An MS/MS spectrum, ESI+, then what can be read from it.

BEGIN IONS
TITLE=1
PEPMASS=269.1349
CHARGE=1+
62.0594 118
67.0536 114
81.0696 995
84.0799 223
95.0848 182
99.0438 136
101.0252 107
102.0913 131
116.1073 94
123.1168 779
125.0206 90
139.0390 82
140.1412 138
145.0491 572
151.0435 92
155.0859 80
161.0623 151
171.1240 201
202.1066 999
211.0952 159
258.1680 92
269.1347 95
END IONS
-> By mass alone: 155.0859 C12H11+, 123.1168 C9H15+, 102.0913 C5H12NO+, 95.0848 C7H11+, 84.0799 C5H10N+, 81.0696 C6H9+, 67.0536 C5H7+, 62.0594 C2H8NO+. Often a marker: 84.0799 (lysine or pipecolate immonium); isomers are possible. Elutes at 9.5 min.

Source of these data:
Species: Homo sapiens
Acquired on: 6540 Q-TOF LC/MS
Study design: Human MAIT cells from healthy donors were stimulated for 16 h with cytokines (IL-12/IL-18), anti-CD3/CD28 antibodies or both, and compared with unstimulated cells. The study asks how TCR-dependent and TCR-independent stimulation change the intracellular metabolome.
Preparation in this study: Intracellular metabolites extracted with cold acetonitrile/water and methanol:ACN:water; HSS T3 C18 reversed-phase UPLC, Agilent 6540 Q-TOF, positive mode, data-dependent MS/MS.
Sample: time: 16 h; material: MAIT cells (CD161+ TCR Va7.2+), intracellular extract; treatment: unstimulated control
Study: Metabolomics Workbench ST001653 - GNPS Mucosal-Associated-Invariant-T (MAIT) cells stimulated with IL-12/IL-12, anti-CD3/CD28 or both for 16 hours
